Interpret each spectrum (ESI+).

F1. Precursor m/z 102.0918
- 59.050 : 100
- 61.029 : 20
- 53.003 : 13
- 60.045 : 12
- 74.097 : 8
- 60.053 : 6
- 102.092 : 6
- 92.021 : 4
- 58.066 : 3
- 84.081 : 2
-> Ion formula probably C5H12NO+. Confidence 0.90. Observed at 906 s.
Annotated peaks: 102.092 = C5H12NO+ precursor; 74.097 = C4H12N+ (loss of CO); 60.045 = C2H6NO+ (loss of C3H6); 59.050 = C3H7O+ (loss of C2H5N)

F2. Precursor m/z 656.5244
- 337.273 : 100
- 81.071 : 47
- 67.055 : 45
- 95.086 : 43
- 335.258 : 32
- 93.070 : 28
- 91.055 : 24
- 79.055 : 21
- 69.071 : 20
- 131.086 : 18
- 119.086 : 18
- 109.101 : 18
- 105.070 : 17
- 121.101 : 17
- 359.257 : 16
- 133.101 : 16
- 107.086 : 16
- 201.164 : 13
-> Composition C41H70NO5+; not identified further. Likely class: Glycerolipids. Confidence 0.96. Observed at 861 s.
Annotated peaks: 201.164 = C15H21+; 133.101 = C10H13+; 131.086 = C10H11+; 121.101 = C9H13+; 119.086 = C9H11+; 109.101 = C8H13+; 107.086 = C8H11+; 105.070 = C8H9+; 95.086 = C7H11+; 93.070 = C7H9+; 91.055 = C7H7+; 81.071 = C6H9+; 79.055 = C6H7+; 69.071 = C5H9+; 67.055 = C5H7+

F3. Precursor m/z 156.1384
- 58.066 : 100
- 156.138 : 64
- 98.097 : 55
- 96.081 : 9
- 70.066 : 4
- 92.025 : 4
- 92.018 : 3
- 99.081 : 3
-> [M+H]+ of C9H17NO; best candidate, uncertain: Triacetonamine, CC1(C)CC(=O)CC(C)(C)N1. Confidence 0.66. Observed at 913 s.
Annotated peaks: 156.138 = C9H18NO+ precursor; 98.097 = C6H12N+ (loss of C3H6O); 96.081 = C6H10N+ (loss of C3H8O); 70.066 = C4H8N+ (loss of C5H10O); 58.066 = C3H8N+ (loss of C6H10O)
Ranked candidates for C9H17NO [M+H]+: Triacetonamine, CC1(C)CC(=O)CC(C)(C)N1 0.66; other 0.34

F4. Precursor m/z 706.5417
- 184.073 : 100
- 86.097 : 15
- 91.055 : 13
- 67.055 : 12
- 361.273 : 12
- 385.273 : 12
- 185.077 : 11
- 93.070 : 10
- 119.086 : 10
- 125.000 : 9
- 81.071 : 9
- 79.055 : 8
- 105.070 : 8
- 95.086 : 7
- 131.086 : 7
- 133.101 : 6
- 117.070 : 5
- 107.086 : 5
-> By mass alone: 133.101 C10H13+, 131.086 C10H11+, 119.086 C9H11+, 117.070 C9H9+, 107.086 C8H11+, 105.070 C8H9+, 95.086 C7H11+, 93.070 C7H9+, 91.055 C7H7+, 86.097 C5H12N+, 81.071 C6H9+, 79.055 C6H7+, 67.055 C5H7+. Observed at 869 s.

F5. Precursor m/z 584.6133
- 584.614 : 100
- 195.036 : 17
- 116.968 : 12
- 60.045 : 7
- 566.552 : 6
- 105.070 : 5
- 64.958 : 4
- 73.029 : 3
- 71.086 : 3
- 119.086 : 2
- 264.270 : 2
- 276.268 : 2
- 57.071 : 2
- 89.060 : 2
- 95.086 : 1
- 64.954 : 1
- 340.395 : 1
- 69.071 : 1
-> By mass alone: 119.086 C9H11+, 105.070 C8H9+, 95.086 C7H11+, 89.060 C4H9O2+, 73.029 C3H5O2+, 69.071 C5H9+. Observed at 913 s.

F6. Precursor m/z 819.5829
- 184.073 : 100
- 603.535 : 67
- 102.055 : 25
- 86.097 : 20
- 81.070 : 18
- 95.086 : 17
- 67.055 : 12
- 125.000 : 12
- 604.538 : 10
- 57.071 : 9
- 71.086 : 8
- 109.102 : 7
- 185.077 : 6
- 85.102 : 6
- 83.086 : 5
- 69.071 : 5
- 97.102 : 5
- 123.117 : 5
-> By mass alone: 109.102 C8H13+, 102.055 C4H8NO2+, 95.086 C7H11+, 86.097 C5H12N+, 85.102 C6H13+, 83.086 C6H11+, 81.070 C6H9+, 71.086 C5H11+, 69.071 C5H9+, 67.055 C5H7+. Observed at 865 s.

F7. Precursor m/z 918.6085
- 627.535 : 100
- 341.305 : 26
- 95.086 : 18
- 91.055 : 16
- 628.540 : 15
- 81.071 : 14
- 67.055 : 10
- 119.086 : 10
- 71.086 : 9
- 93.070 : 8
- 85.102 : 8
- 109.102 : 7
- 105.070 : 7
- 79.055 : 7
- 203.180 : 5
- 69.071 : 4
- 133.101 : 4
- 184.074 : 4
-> Ion formula probably C48H89NO13P+. Observed at 902 s.

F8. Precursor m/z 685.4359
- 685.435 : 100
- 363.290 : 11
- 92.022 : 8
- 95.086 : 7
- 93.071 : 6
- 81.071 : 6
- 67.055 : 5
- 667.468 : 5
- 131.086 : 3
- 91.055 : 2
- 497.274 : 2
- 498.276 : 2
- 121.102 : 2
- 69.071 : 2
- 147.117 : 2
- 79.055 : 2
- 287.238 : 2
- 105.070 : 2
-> By mass alone: 147.117 C11H15+, 131.086 C10H11+, 121.102 C9H13+, 105.070 C8H9+, 95.086 C7H11+, 93.071 C7H9+, 91.055 C7H7+, 81.071 C6H9+, 79.055 C6H7+, 69.071 C5H9+, 67.055 C5H7+. Observed at 900 s.

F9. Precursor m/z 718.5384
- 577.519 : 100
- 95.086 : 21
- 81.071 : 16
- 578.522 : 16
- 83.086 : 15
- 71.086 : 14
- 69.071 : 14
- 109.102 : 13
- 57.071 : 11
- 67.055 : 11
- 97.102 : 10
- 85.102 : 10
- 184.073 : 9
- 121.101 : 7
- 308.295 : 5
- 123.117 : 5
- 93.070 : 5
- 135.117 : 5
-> Composition C39H77NO8P+; not identified further. Likely class: Glycerophospholipids. This scan alone may not settle the call. Confidence 0.97. Observed at 896 s.
Annotated peaks: 184.073 = C5H15NO4P+; 135.117 = C10H15+; 123.117 = C9H15+; 121.101 = C9H13+; 109.102 = C8H13+; 97.102 = C7H13+; 95.086 = C7H11+; 93.070 = C7H9+; 85.102 = C6H13+; 83.086 = C6H11+; 81.071 = C6H9+; 71.086 = C5H11+; 69.071 = C5H9+; 67.055 = C5H7+; 57.071 = C4H9+

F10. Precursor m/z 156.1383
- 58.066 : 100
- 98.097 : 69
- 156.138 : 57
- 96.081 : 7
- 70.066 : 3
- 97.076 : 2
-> [M+H]+ of C9H17NO; best candidate, uncertain: Triacetonamine, CC1(C)CC(=O)CC(C)(C)N1. Confidence 0.66. Observed at 840 s.
Annotated peaks: 156.138 = C9H18NO+ precursor; 98.097 = C6H12N+ (loss of C3H6O); 96.081 = C6H10N+ (loss of C3H8O); 58.066 = C3H8N+ (loss of C6H10O)
Ranked candidates for C9H17NO [M+H]+: Triacetonamine, CC1(C)CC(=O)CC(C)(C)N1 0.66; other 0.34

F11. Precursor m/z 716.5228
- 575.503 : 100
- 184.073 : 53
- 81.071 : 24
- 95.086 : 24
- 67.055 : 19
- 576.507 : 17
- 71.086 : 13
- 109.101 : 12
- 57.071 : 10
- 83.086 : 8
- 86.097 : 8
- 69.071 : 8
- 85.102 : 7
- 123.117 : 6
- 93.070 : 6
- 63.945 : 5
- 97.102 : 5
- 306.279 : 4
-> Composition C39H75NO8P+; not identified further. Likely class: Glycerophospholipids. Confidence 1.00. Observed at 864 s.
Annotated peaks: 306.279 = C20H36NO+; 184.073 = C5H15NO4P+; 123.117 = C9H15+; 109.101 = C8H13+; 97.102 = C7H13+; 95.086 = C7H11+; 93.070 = C7H9+; 86.097 = C5H12N+; 85.102 = C6H13+; 83.086 = C6H11+; 81.071 = C6H9+; 71.086 = C5H11+; 69.071 = C5H9+; 67.055 = C5H7+; 57.071 = C4H9+

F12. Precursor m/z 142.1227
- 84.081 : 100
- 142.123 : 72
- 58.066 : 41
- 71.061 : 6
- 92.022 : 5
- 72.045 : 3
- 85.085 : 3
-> C8H16NO+; most likely C8H15NO as [M+H]+. No structure assigned. Confidence 0.72. Observed at 837 s.
Annotated peaks: 142.123 = C8H16NO+ precursor; 84.081 = C5H10N+ (loss of C3H6O); 58.066 = C3H8N+ (loss of C5H8O)

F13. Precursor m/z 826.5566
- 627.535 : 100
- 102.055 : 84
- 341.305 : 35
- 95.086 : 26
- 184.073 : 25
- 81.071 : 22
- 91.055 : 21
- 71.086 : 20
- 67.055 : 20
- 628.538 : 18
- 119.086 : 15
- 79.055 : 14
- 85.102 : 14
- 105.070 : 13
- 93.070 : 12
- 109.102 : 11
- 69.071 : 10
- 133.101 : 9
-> Composition C45H81NO10P+; not identified further. Likely class: Glycerophospholipids. Confidence 0.92. Observed at 856 s.
Annotated peaks: 184.073 = C5H15NO4P+; 133.101 = C10H13+; 119.086 = C9H11+; 109.102 = C8H13+; 105.070 = C8H9+; 102.055 = C4H8NO2+; 95.086 = C7H11+; 93.070 = C7H9+; 91.055 = C7H7+; 85.102 = C6H13+; 81.071 = C6H9+; 79.055 = C6H7+; 71.086 = C5H11+; 69.071 = C5H9+; 67.055 = C5H7+

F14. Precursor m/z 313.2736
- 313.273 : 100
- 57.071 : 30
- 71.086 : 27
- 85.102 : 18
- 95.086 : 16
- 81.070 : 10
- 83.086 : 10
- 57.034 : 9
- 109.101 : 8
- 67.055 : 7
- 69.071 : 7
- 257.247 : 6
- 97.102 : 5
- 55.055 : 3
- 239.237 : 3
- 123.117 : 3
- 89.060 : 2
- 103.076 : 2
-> Likely the lipid MG 16:0 (C19H38O4, [M+H-H2O]+). Confidence 0.84. Observed at 929 s.
Annotated peaks: 313.273 = C19H37O3+ precursor; 123.117 = C9H15+; 109.101 = C8H13+; 103.076 = C5H11O2+; 97.102 = C7H13+; 95.086 = C7H11+; 85.102 = C6H13+; 83.086 = C6H11+; 81.070 = C6H9+; 71.086 = C5H11+; 69.071 = C5H9+; 67.055 = C5H7+; 57.071 = C4H9+; 57.034 = C3H5O+; 55.055 = C4H7+

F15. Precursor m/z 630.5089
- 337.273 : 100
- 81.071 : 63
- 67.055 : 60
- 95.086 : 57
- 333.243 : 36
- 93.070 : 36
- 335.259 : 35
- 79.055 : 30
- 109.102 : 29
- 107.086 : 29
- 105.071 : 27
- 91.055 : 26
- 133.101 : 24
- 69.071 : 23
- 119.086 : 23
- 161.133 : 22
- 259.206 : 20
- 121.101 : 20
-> Composition C39H68NO5+; not identified further. Likely class: Glycerolipids. Confidence 1.00. Observed at 832 s.
Annotated peaks: 335.259 = C21H35O3+; 333.243 = C21H33O3+; 161.133 = C12H17+; 133.101 = C10H13+; 121.101 = C9H13+; 119.086 = C9H11+; 109.102 = C8H13+; 107.086 = C8H11+; 105.071 = C8H9+; 95.086 = C7H11+; 93.070 = C7H9+; 91.055 = C7H7+; 81.071 = C6H9+; 79.055 = C6H7+; 69.071 = C5H9+; 67.055 = C5H7+

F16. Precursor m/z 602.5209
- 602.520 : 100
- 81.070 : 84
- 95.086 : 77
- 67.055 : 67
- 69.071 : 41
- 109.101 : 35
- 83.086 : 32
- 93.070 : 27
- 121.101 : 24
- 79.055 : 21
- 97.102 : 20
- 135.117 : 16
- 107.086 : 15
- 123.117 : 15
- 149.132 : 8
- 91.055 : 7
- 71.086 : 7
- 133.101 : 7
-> By mass alone: 133.101 C10H13+, 123.117 C9H15+, 121.101 C9H13+, 109.101 C8H13+, 107.086 C8H11+, 97.102 C7H13+, 95.086 C7H11+, 93.070 C7H9+, 91.055 C7H7+, 83.086 C6H11+, 81.070 C6H9+, 79.055 C6H7+, 71.086 C5H11+, 69.071 C5H9+, 67.055 C5H7+. Observed at 931 s.

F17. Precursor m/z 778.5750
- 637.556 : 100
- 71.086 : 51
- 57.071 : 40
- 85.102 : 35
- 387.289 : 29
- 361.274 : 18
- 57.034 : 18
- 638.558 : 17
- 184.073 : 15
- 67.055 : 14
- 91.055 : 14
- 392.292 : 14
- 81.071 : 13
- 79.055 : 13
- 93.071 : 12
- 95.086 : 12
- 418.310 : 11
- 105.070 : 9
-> Composition C45H81NO7P+; not identified further. Likely class: Glycerophospholipids. Confidence 0.91. Observed at 912 s.
Annotated peaks: 418.310 = C22H45NO4P+; 184.073 = C5H15NO4P+; 105.070 = C8H9+; 95.086 = C7H11+; 93.071 = C7H9+; 91.055 = C7H7+; 85.102 = C6H13+; 81.071 = C6H9+; 79.055 = C6H7+; 71.086 = C5H11+; 67.055 = C5H7+; 57.071 = C4H9+; 57.034 = C3H5O+

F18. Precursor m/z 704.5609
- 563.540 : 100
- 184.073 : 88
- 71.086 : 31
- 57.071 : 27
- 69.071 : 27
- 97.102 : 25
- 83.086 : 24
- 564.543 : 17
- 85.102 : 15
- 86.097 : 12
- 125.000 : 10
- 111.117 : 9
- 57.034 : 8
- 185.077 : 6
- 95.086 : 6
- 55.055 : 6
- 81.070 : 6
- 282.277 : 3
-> Composition C39H79NO7P+; not identified further. Likely class: Glycerophospholipids. Confidence 0.97. Observed at 921 s.
Annotated peaks: 184.073 = C5H15NO4P+; 125.000 = C2H6O4P+; 111.117 = C8H15+; 97.102 = C7H13+; 95.086 = C7H11+; 86.097 = C5H12N+; 85.102 = C6H13+; 83.086 = C6H11+; 81.070 = C6H9+; 71.086 = C5H11+; 69.071 = C5H9+; 57.071 = C4H9+; 57.034 = C3H5O+; 55.055 = C4H7+

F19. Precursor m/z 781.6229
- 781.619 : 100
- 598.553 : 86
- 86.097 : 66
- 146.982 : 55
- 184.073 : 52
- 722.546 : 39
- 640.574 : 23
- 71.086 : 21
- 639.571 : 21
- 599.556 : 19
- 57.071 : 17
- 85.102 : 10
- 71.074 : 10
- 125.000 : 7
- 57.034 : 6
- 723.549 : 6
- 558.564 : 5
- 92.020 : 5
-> Ion formula probably C43H87N2NaO6P+. Confidence 0.75. Observed at 922 s.
Annotated peaks: 781.619 = C43H87N2NaO6P+ precursor; 558.564 = C38H72NO+; 86.097 = C5H12N+; 85.102 = C6H13+; 71.086 = C5H11+; 57.071 = C4H9+; 57.034 = C3H5O+

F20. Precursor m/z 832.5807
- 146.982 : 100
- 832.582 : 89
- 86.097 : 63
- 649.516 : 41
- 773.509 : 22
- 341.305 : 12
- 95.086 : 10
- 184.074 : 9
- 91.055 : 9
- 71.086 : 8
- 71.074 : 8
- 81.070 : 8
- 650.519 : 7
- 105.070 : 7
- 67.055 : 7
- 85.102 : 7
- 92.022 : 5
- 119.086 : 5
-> C46H84NNaO8P+; most likely C46H84NO8P as [M+Na]+. No structure assigned. Likely class: Glycerophospholipids. Confidence 0.85. Observed at 886 s.
Annotated peaks: 832.582 = C46H84NNaO8P+ precursor; 146.982 = C2H5NaO4P+; 119.086 = C9H11+; 105.070 = C8H9+; 95.086 = C7H11+; 91.055 = C7H7+; 86.097 = C5H12N+; 85.102 = C6H13+; 81.070 = C6H9+; 71.086 = C5H11+; 67.055 = C5H7+

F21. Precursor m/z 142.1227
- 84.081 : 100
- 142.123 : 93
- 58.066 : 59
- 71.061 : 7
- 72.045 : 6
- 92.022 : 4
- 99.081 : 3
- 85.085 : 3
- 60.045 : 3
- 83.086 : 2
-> C8H16NO+; most likely C8H15NO as [M+H]+. No structure assigned. Confidence 0.72. Observed at 916 s.
Annotated peaks: 142.123 = C8H16NO+ precursor; 84.081 = C5H10N+ (loss of C3H6O); 72.045 = C3H6NO+ (loss of C5H10); 58.066 = C3H8N+ (loss of C5H8O)

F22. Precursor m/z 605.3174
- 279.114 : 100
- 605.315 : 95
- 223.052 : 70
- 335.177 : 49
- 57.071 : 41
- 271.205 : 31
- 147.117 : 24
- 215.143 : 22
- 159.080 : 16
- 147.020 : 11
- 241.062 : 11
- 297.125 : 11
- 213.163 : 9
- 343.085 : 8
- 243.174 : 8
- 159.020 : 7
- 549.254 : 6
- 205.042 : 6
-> Likely Bis (2,4-di-tert-butylphenyl) pentaerythritol diphosphite, CC(C)(C)c1ccc(OP2OCC3(CO2)COP(Oc2ccc(C(C)(C)C)cc2C(C)(C)C)OC3)c(C(C)(C)C)c1 (C33H50O6P2, [M+H]+). Observed at 854 s.

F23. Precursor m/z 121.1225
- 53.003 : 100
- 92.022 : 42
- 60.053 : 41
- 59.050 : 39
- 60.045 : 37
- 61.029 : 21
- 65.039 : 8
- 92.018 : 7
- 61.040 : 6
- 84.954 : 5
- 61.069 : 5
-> Not annotated. Observed at 840 s.

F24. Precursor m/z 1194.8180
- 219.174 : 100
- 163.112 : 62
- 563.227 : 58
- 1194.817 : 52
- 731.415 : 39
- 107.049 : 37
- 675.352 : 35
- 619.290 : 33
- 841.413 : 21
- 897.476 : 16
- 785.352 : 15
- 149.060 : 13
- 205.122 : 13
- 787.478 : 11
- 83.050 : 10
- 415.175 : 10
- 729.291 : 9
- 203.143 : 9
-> By mass alone: 107.049 C7H7O+, 83.050 C5H7O+. Observed at 839 s.

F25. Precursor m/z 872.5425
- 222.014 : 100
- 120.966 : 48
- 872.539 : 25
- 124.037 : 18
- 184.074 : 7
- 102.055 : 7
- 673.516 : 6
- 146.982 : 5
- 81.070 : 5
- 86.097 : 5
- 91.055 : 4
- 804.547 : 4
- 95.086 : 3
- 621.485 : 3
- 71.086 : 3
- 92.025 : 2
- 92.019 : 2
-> Ion formula probably C47H80NNaO10P+. This ion alone may not settle the call. Confidence 0.68. Observed at 832 s.
Annotated peaks: 872.539 = C47H80NNaO10P+ precursor; 222.014 = C4H10NNaO6P+; 146.982 = C2H5NaO4P+; 124.037 = C4H7NNaO2+; 102.055 = C4H8NO2+; 91.055 = C7H7+; 86.097 = C5H12N+; 81.070 = C6H9+

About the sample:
Sample origin: Homo sapiens
Mass spectrometer: Q-Exactive MS
Study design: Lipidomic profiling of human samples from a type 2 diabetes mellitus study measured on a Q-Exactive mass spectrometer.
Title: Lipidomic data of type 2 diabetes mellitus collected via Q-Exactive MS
Tags: metabolomics
